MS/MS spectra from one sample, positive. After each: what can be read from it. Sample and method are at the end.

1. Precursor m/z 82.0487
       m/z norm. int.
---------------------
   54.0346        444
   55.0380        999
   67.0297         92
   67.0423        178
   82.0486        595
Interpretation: Neutral losses: HCN to 55.0380. No confident formula. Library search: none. RT = 714 s

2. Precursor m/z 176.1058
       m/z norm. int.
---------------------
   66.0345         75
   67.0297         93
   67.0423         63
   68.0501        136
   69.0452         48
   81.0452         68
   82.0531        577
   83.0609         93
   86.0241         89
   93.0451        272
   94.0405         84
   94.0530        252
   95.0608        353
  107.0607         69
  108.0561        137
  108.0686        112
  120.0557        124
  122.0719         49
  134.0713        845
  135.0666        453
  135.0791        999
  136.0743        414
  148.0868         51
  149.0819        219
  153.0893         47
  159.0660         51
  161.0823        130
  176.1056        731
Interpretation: Fragments with one fitting formula: 148.0868 C8H10N3+, 134.0713 C7H8N3+, 120.0557 C6H6N3+, 108.0561 C5H6N3+, 107.0607 C6H7N2+, 68.0501 C4H6N+, 66.0345 C4H4N+. No confident formula. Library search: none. RT = 715 s

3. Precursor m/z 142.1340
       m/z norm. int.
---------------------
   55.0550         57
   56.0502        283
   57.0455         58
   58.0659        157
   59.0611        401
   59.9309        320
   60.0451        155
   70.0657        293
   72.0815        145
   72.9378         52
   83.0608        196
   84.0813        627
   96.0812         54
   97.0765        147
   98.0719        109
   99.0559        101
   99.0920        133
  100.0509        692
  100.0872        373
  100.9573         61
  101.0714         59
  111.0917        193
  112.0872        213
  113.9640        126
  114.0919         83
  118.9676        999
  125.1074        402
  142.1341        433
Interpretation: Composition C7H16N3+; not identified further. Confidence 0.96. RT = 719 s.
Annotated peaks: 55.0550: C4H7+ (C3H9N3 lost) | 56.0502: C3H6N+ (C4H10N2 lost) | 57.0455: C2H5N2+ (C5H11N lost) | 58.0659: C3H8N+ (C4H8N2 lost) | 59.0611: C2H7N2+ (C5H9N lost) | 70.0657: C4H8N+ (C3H8N2 lost) | 72.0815: C4H10N+ (C3H6N2 lost) | 83.0608: C4H7N2+ (C3H9N lost) | 84.0813: C5H10N+ (C2H6N2 lost) | 96.0812: C6H10N+ (CH6N2 lost) | 97.0765: C5H9N2+ (C2H7N lost) | 98.0719: C4H8N3+ (C3H8 lost) | 99.0920: C5H11N2+ (C2H5N lost) | 100.0872: C4H10N3+ (C3H6 lost) | 111.0917: C6H11N2+ (CH5N lost) | 112.0872: C5H10N3+ (C2H6 lost) | 125.1074: C7H13N2+ (NH3 lost) | 142.1341: C7H16N3+ (precursor)

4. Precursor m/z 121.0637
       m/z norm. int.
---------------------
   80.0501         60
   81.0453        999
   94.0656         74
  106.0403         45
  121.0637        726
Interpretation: Fragments with one fitting formula: 81.0453 C4H5N2+, 80.0501 C5H6N+. No confident formula. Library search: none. RT = 713 s

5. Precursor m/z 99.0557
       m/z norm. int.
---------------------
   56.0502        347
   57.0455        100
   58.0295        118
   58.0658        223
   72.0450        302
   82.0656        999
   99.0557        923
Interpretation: C4H7N2O+; most likely C4H6N2O as [M+H]+. No structure assigned. RT = 710 s

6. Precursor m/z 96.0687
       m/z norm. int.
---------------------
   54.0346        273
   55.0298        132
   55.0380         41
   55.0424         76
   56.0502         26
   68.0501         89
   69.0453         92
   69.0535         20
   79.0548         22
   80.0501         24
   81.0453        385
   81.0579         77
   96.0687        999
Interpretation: Fragments with one fitting formula: 81.0453 C4H5N2+, 80.0501 C5H6N+, 69.0453 C3H5N2+, 68.0501 C4H6N+, 56.0502 C3H6N+, 55.0298 C2H3N2+, 54.0346 C3H4N+. No confident formula. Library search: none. RT = 713 s

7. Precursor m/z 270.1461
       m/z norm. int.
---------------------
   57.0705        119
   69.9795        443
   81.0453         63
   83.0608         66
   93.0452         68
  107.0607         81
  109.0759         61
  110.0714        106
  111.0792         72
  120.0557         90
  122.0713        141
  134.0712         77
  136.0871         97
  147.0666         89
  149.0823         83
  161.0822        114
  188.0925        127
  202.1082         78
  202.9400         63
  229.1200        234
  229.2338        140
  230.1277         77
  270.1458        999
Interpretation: Fragments with one fitting formula: 136.0871 C7H10N3+, 134.0712 C7H8N3+, 122.0713 C6H8N3+, 120.0557 C6H6N3+, 110.0714 C5H8N3+, 109.0759 C6H9N2+, 107.0607 C6H7N2+, 93.0452 C5H5N2+, 83.0608 C4H7N2+, 81.0453 C4H5N2+, 57.0705 C4H9+. No confident formula. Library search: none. RT = 715 s

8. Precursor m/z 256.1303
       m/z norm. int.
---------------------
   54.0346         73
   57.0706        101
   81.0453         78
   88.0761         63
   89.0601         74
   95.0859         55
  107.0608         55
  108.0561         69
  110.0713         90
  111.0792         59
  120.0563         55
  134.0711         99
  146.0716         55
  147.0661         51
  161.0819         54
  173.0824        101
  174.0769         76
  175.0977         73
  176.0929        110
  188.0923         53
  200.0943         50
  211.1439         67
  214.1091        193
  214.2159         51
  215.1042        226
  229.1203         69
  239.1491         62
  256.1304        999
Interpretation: Tentative composition C12H14N7+. This scan alone may not settle the call. Confidence 0.74. RT = 711 s.
Annotated peaks: 54.0346: C3H4N+ | 57.0706: C4H9+ | 81.0453: C4H5N2+ | 95.0859: C7H11+ | 107.0608: C6H7N2+ | 108.0561: C5H6N3+ | 110.0713: C5H8N3+ | 120.0563: C6H6N3+ | 134.0711: C7H8N3+ | 146.0716: C8H8N3+ | 147.0661: C7H7N4+ | 161.0819: C8H9N4+ (C4H5N3 lost) | 173.0824: C9H9N4+ (C3H5N3 lost) | 175.0977: C9H11N4+ (C3H3N3 lost) | 176.0929: C8H10N5+ (C4H4N2 lost) | 200.0943: C10H10N5+ (C2H4N2 lost) | 214.1091: C11H12N5+ (CH2N2 lost) | 215.1042: C10H11N6+ (C2H3N lost) | 229.1203: C11H13N6+ (HCN lost) | 256.1304: C12H14N7+ (precursor)

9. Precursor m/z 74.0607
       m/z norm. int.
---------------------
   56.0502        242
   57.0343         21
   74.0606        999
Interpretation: Composition C3H8NO+; not identified further. Confidence 0.92. RT = 713 s.
Annotated peaks: 56.0502: C3H6N+ (H2O lost) | 57.0343: C3H5O+ (NH3 lost) | 74.0606: C3H8NO+ (precursor)
Possible structures for C3H7NO [M+H]+ (probability): N-Methylacetamide, CNC(C)=O, p=17% | Acetone oxime, CC(C)=NO, p=7% | 3-methylaziridin-2-ol, CC1NC1O, p=4% | Oxazolidine, C1COCN1, p=3% | none of these, p=69%

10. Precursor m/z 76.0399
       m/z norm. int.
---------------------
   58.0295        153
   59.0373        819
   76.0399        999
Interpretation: Tentative composition C2H6NO2+. Confidence 0.67. RT = 712 s.
Annotated peaks: 58.0295: C2H4NO+ (H2O lost) | 76.0399: C2H6NO2+ (precursor)
Possible structures for C2H5NO2 [M+H]+ (probability): N,N-dihydroxyethenamine, C=CN(O)O, p=11% | Glycine, NCC(=O)O, p=8% | Nitroethane, CC[N+](=O)[O-], p=6% | 2-hydroxyacetamide, NC(=O)CO, p=5% | Acetohydroxamic acid, CC(=O)NO, p=4% | none of these, p=66%

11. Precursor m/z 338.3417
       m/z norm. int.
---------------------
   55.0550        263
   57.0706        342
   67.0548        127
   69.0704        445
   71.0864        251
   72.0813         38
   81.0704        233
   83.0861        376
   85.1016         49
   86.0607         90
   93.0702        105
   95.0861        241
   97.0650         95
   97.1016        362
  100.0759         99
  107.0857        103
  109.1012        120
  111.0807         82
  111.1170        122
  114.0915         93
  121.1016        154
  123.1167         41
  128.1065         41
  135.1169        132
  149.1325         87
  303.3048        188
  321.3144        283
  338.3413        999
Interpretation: C22H44NO+; most likely C22H43NO as [M+H]+. No structure assigned. Class: Fatty Acyls. Confidence 0.92. RT = 716 s.
Annotated peaks: 55.0550: C4H7+ | 57.0706: C4H9+ | 67.0548: C5H7+ | 69.0704: C5H9+ | 71.0864: C5H11+ | 72.0813: C4H10N+ | 81.0704: C6H9+ | 83.0861: C6H11+ | 85.1016: C6H13+ | 86.0607: C4H8NO+ | 93.0702: C7H9+ | 95.0861: C7H11+ | 97.0650: C6H9O+ | 97.1016: C7H13+ | 100.0759: C5H10NO+ | 107.0857: C8H11+ | 109.1012: C8H13+ | 111.0807: C7H11O+ | 111.1170: C8H15+ | 114.0915: C6H12NO+ | 121.1016: C9H13+ | 123.1167: C9H15+ | 128.1065: C7H14NO+ | 135.1169: C10H15+ | 149.1325: C11H17+ | 303.3048: C22H39+ (H2O + NH3 lost) | 338.3413: C22H44NO+ (precursor)

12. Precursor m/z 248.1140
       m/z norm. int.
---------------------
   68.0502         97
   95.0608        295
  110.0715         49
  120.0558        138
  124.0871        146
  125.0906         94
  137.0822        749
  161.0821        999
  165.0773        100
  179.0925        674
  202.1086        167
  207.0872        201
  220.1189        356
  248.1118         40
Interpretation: Tentative composition C11H14N5O2+. Confidence 0.61. RT = 719 s.
Annotated peaks: 68.0502: C4H6N+ | 95.0608: C5H7N2+ | 110.0715: C5H8N3+ | 120.0558: C6H6N3+ | 124.0871: C6H10N3+ | 137.0822: C6H9N4+ | 161.0821: C8H9N4+ (C3H5NO2 lost) | 165.0773: C7H9N4O+ (C4H5NO lost) | 179.0925: C8H11N4O+ (C3H3NO lost) | 202.1086: C10H12N5+ (CH2O2 lost) | 220.1189: C10H14N5O+ (CO lost)

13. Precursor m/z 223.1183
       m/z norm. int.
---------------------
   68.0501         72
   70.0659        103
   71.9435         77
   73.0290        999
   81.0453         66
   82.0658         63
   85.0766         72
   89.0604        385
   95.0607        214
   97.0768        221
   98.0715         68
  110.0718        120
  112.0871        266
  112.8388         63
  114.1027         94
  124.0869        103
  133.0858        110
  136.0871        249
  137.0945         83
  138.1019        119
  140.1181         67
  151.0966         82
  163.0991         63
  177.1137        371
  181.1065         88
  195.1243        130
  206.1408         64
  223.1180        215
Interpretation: Neutral losses: CO to 195.1243, CH2O2 to 177.1137. Fragments with one fitting formula: 140.1181 C7H14N3+, 136.0871 C7H10N3+, 124.0869 C6H10N3+, 114.1027 C5H12N3+, 112.0871 C5H10N3+, 98.0715 C4H8N3+, 97.0768 C5H9N2+, 95.0607 C5H7N2+, 89.0604 C4H9O2+, 85.0766 C4H9N2+, 82.0658 C5H8N+, 81.0453 C4H5N2+, 73.0290 C3H5O2+, 70.0659 C4H8N+, 68.0501 C4H6N+. Tentative formulas, best first: C10H15N4O2+, score 0.32. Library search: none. RT = 713 s

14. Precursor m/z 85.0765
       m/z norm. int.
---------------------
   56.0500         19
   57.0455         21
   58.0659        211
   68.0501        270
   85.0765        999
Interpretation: C4H9N2+; most likely C4H8N2 as [M+H]+. No structure assigned. Confidence 0.71. RT = 715 s.
Annotated peaks: 56.0500: C3H6N+ (CH3N lost) | 57.0455: C2H5N2+ (C2H4 lost) | 58.0659: C3H8N+ (HCN lost) | 68.0501: C4H6N+ (NH3 lost) | 85.0765: C4H9N2+ (precursor)
Possible structures for C4H8N2 [M+H]+ (probability): 4-aminobutanenitrile, N#CCCCN, p=6% | 2-methylpropane-1,3-diimine, CC(C=N)C=N, p=4% | none of these, p=90%

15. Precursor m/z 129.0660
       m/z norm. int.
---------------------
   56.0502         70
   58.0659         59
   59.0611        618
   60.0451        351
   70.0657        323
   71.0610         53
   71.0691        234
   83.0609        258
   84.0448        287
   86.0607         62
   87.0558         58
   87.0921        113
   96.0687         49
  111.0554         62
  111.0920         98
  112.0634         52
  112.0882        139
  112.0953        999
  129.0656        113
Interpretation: Composition C5H9N2O2+; not identified further. Confidence 0.99. RT = 713 s.
Annotated peaks: 56.0502: C3H6N+ (C2H3NO2 lost) | 58.0659: C3H8N+ (C2HNO2 lost) | 59.0611: C2H7N2+ (C3H2O2 lost) | 60.0451: C2H6NO+ (C3H3NO lost) | 70.0657: C4H8N+ (CHNO2 lost) | 71.0610: C3H7N2+ (C2H2O2 lost) | 83.0609: C4H7N2+ (CH2O2 lost) | 84.0448: C4H6NO+ (CH3NO lost) | 86.0607: C4H8NO+ (HNCO lost) | 87.0558: C3H7N2O+ (C2H2O lost) | 111.0554: C5H7N2O+ (H2O lost) | 129.0656: C5H9N2O2+ (precursor)

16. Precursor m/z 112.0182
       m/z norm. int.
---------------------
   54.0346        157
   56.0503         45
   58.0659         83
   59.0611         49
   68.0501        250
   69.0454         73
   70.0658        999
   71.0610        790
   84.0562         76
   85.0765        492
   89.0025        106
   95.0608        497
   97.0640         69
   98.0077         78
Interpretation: No confident formula. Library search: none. RT = 712 s

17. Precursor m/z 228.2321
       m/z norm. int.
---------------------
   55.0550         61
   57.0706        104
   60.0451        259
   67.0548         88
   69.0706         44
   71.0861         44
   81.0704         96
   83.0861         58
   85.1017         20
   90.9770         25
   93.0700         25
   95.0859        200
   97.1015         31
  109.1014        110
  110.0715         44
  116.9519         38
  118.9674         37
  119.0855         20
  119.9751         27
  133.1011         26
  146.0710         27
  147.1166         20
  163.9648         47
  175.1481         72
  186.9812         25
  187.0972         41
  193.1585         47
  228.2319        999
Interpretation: C14H30NO+; most likely C14H29NO as [M+H]+. No structure assigned. Confidence 0.86. RT = 718 s.
Annotated peaks: 55.0550: C4H7+ | 57.0706: C4H9+ | 60.0451: C2H6NO+ | 67.0548: C5H7+ | 69.0706: C5H9+ | 71.0861: C5H11+ | 81.0704: C6H9+ | 83.0861: C6H11+ | 85.1017: C6H13+ | 93.0700: C7H9+ | 95.0859: C7H11+ | 97.1015: C7H13+ | 109.1014: C8H13+ | 228.2319: C14H30NO+ (precursor)
Possible structures for C14H29NO [M+H]+ (probability): Tetradecanamide, CCCCCCCCCCCCCC(N)=O, p=15% | N-dodecylacetamide, CCCCCCCCCCCCNC(C)=O, p=7% | none of these, p=78%

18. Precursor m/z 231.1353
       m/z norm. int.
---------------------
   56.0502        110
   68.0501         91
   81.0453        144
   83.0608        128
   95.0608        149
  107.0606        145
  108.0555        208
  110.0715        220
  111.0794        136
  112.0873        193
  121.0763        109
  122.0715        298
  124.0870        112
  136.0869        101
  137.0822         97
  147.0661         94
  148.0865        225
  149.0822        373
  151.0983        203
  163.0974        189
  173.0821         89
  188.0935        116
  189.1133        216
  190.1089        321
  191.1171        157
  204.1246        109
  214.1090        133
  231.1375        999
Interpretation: Neutral losses: NH3 to 214.1090, HCN to 204.1246. Tentative formulas, best first: C11H15N6+, score 0.68. If C11H15N6+: assigned ions: 214.1090 C11H12N5+, 204.1246 C10H14N5+, 190.1089 C9H12N5+, 189.1133 C10H13N4+, 188.0935 C9H10N5+, 173.0821 C9H9N4+, 163.0974 C8H11N4+, 151.0983 C7H11N4+, 149.0822 C7H9N4+, 148.0865 C8H10N3+, 147.0661 C7H7N4+, 137.0822 C6H9N4+, 136.0869 C7H10N3+, 124.0870 C6H10N3+, 122.0715 C6H8N3+, 121.0763 C7H9N2+, 112.0873 C5H10N3+, 110.0715 C5H8N3+, 108.0555 C5H6N3+, 107.0606 C6H7N2+, 95.0608 C5H7N2+, 83.0608 C4H7N2+, 81.0453 C4H5N2+, 68.0501 C4H6N+, 56.0502 C3H6N+. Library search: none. RT = 711 s

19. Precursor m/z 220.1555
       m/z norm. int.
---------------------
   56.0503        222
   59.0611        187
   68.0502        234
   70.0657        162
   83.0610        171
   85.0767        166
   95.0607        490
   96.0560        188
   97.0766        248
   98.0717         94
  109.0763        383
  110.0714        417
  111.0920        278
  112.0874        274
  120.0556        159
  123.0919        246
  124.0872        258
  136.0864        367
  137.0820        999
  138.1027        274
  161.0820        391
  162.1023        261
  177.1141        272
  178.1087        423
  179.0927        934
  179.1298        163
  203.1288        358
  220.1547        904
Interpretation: Neutral losses: NH3 to 203.1288, C3H6 to 178.1087, C3H9N to 161.0820. Fragments with one fitting formula: 162.1023 C9H12N3+, 138.1027 C7H12N3+, 124.0872 C6H10N3+, 123.0919 C7H11N2+, 120.0556 C6H6N3+, 112.0874 C5H10N3+, 111.0920 C6H11N2+, 110.0714 C5H8N3+, 109.0763 C6H9N2+, 98.0717 C4H8N3+, 97.0766 C5H9N2+, 96.0560 C4H6N3+, 95.0607 C5H7N2+, 85.0767 C4H9N2+, 83.0610 C4H7N2+, 70.0657 C4H8N+, 59.0611 C2H7N2+, 56.0503 C3H6N+. No confident formula. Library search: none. RT = 717 s

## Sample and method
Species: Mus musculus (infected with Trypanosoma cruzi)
MS platform: Q Exactive
Latitude and longitude as deposited: 35.19 N, 97.44 W
Extract: methanol (100%)
Treatment: carnitine
Material: blood plasma
Health: acute Chagas disease
Method: polar C18, positive mode, Q Exactive
Dataset: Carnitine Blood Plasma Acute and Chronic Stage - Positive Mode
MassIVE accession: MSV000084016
